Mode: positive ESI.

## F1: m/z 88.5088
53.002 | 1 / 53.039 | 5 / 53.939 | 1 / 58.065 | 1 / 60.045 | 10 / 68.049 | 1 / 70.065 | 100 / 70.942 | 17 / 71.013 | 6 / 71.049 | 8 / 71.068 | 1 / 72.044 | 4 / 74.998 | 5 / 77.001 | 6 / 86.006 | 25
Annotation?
No formula scored well. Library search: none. It comes off at 6.5 min.

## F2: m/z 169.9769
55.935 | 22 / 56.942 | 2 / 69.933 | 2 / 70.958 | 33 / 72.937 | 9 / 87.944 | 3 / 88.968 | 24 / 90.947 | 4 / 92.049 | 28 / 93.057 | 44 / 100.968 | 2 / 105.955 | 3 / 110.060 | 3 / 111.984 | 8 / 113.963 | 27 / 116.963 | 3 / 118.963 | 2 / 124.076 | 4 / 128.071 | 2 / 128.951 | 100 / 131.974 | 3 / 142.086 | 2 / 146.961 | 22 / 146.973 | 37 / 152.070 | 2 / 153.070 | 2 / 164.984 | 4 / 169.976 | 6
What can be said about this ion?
Reads as inorganic or metal-containing ion. Estimated probability 0.80. It comes off at 6.6 min.

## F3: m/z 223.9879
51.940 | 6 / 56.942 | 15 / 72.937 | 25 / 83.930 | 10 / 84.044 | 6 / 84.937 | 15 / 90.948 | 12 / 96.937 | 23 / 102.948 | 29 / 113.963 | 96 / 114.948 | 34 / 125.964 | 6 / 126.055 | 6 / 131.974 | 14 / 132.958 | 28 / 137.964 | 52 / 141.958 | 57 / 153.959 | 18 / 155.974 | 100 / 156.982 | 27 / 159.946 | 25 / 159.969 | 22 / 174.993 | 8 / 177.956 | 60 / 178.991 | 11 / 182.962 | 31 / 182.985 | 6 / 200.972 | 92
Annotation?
Reads as inorganic or metal-containing ion. Estimated probability 0.80. It comes off at 6.6 min.

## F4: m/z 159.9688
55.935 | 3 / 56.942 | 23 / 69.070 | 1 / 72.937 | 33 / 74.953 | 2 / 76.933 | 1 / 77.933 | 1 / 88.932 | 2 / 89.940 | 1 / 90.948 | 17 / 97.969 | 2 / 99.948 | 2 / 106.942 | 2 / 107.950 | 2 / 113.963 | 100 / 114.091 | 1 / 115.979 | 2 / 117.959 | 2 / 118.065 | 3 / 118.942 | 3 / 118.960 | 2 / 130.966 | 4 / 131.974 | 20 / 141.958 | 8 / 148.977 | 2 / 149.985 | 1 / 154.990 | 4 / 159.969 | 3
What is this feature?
Reads as inorganic or metal-containing ion. Estimated probability 0.80. It comes off at 6.5 min.

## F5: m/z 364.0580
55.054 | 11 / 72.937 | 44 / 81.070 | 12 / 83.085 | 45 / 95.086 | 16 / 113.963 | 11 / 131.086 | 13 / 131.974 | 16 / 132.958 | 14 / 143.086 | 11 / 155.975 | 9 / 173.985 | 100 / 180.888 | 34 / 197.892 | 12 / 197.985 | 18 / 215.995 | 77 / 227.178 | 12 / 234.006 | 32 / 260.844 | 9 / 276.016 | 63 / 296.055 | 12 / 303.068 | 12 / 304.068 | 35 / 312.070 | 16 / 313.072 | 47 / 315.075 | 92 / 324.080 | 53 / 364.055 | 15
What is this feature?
Probably not a sample metabolite as such: iron adduct ion, FeC14H18N3O5+. Estimated probability 0.53. It comes off at 6.6 min.

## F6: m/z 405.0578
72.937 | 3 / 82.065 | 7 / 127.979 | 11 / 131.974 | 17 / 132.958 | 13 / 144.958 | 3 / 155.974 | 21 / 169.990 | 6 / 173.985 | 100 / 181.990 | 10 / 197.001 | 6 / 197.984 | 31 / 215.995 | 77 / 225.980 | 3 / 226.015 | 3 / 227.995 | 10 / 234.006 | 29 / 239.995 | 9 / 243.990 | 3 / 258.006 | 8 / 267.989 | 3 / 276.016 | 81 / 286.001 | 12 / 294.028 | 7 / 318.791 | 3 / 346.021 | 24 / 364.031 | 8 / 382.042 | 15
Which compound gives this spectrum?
Neutral losses: C5H7NO3 to 276.016. Fragments with one fitting formula: 82.065 C5H8N+. No formula scored well. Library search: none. It comes off at 6.6 min.

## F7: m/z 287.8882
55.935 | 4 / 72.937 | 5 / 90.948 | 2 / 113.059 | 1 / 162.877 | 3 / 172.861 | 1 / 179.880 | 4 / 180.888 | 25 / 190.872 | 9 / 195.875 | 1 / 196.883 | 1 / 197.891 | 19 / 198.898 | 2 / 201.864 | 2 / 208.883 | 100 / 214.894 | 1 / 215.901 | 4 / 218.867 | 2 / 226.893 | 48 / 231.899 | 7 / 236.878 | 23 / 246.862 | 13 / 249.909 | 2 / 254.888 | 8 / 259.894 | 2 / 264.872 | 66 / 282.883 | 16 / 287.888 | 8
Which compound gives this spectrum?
Reads as inorganic or metal-containing ion. Estimated probability 0.80. It comes off at 6.6 min.

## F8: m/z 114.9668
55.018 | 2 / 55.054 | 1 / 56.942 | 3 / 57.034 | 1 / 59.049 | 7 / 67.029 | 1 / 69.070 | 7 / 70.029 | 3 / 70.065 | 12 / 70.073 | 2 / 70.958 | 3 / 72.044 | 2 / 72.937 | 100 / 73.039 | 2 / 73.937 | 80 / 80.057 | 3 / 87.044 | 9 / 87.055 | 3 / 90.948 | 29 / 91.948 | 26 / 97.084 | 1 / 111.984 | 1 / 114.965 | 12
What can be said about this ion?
No formula scored well. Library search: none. It comes off at 6.5 min.

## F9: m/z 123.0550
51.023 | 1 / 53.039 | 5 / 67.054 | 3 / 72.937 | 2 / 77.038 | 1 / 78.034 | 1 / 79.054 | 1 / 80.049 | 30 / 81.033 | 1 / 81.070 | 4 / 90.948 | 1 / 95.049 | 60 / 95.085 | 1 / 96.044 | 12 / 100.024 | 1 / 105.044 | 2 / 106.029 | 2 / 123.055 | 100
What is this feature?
Composition C6H7N2O+; not identified further. It comes off at 6.5 min.

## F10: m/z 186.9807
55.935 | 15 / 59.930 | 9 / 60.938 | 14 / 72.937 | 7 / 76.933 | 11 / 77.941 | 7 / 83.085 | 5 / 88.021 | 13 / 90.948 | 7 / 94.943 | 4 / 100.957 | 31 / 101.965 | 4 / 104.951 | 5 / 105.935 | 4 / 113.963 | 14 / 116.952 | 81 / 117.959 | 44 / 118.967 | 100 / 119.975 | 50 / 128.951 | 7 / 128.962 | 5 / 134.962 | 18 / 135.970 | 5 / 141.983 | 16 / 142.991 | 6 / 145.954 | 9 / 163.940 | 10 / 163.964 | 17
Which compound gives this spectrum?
Reads as inorganic or metal-containing ion. Estimated probability 0.80. It comes off at 6.5 min.

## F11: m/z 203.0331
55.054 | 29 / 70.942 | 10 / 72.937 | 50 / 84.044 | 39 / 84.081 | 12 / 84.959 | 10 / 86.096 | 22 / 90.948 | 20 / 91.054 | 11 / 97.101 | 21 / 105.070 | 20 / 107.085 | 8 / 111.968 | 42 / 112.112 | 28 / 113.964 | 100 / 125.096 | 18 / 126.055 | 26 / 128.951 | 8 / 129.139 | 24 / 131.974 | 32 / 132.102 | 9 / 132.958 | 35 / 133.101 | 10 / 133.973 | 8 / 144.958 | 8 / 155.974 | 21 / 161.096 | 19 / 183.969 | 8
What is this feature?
Probably not a sample metabolite as such: iron adduct ion, FeC3H14N3O2Na+. A better scan would help confirm this. Estimated probability 0.79. It comes off at 6.6 min.

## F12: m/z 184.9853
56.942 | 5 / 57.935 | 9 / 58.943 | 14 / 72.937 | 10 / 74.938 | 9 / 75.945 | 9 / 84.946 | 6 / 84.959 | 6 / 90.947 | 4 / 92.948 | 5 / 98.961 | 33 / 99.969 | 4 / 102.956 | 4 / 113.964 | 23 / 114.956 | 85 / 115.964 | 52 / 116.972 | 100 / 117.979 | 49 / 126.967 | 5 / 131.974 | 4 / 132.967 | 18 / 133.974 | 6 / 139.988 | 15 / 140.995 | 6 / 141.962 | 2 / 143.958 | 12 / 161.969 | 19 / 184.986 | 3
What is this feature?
Reads as inorganic or metal-containing ion. Estimated probability 0.80. It comes off at 6.6 min.

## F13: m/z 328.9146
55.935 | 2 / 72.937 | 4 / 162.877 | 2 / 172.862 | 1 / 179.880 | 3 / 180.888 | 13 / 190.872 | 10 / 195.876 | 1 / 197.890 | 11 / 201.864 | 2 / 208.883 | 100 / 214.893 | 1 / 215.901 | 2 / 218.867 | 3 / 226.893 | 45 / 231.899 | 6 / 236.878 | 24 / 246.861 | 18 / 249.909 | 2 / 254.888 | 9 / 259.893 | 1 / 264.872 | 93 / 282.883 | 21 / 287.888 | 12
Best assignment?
Reads as inorganic or metal-containing ion. Estimated probability 0.80. It comes off at 6.6 min.

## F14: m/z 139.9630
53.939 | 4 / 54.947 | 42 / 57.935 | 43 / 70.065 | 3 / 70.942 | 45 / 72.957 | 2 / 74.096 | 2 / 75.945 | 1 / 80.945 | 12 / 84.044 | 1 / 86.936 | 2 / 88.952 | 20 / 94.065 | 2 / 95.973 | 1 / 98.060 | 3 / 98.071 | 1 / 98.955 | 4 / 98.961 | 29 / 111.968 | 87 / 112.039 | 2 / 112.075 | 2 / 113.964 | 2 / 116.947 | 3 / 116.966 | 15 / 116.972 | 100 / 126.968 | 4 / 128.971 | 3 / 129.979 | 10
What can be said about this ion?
Reads as inorganic or metal-containing ion. Estimated probability 0.80. It comes off at 6.5 min.

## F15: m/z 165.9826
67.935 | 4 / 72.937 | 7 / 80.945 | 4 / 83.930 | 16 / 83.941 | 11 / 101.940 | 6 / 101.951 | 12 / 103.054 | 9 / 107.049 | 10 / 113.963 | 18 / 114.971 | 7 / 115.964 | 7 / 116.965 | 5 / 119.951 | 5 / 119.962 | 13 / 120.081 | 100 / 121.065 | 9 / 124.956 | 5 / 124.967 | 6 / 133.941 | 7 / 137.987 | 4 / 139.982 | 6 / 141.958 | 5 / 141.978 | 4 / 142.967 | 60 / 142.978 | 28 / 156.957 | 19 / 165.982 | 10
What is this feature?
Probably not a sample metabolite as such: chromium adduct ion, CrC4H6N2O2+. Estimated probability 0.56. It comes off at 6.6 min.

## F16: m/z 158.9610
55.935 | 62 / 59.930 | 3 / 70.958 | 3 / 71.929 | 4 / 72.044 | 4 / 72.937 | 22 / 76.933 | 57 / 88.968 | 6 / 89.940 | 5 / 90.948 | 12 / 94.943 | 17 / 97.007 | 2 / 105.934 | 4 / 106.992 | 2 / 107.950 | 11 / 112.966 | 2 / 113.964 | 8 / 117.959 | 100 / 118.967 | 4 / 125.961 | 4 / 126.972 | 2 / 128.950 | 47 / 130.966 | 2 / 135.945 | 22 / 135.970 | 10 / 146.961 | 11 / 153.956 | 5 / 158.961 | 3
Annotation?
Reads as inorganic or metal-containing ion. Estimated probability 0.80. It comes off at 6.5 min.

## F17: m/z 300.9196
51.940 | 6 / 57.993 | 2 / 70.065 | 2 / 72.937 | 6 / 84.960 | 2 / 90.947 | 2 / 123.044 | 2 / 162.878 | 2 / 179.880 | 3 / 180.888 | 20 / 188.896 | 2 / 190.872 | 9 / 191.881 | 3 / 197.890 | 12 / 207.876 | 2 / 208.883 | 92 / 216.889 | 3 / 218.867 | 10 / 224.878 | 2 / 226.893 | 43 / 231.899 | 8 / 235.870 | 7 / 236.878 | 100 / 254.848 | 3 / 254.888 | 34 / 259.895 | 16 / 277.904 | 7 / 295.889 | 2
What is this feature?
Reads as inorganic or metal-containing ion. Estimated probability 0.80. It comes off at 6.6 min.

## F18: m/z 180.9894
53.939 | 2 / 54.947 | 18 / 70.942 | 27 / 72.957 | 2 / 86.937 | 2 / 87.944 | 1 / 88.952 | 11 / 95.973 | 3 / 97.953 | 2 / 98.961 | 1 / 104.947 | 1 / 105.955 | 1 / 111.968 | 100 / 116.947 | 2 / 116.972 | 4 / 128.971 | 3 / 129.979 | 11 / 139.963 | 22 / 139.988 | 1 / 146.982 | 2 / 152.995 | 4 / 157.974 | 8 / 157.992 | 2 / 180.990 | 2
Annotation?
Reads as inorganic or metal-containing ion. Estimated probability 0.80. It comes off at 6.5 min.

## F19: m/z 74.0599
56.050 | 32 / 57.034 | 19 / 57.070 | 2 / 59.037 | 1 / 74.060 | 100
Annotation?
[M+H]+ of C3H7NO; best candidate, uncertain: Aminoacetone, CC(=O)CN. Estimated probability 0.52. It comes off at 6.6 min.
Possible structures for C3H7NO [M+H]+ (probability): Aminoacetone, CC(=O)CN, p=0.52; none of these, p=0.48
Peak assignments: m/z 56.050 C3H6N+ (H2O lost); m/z 57.034 C3H5O+ (NH3 lost); m/z 74.060 precursor

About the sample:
MS platform: Q Exactive
This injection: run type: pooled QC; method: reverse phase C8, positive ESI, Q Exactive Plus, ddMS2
Study: Mice GIMap Large-Intestine Positive
MassIVE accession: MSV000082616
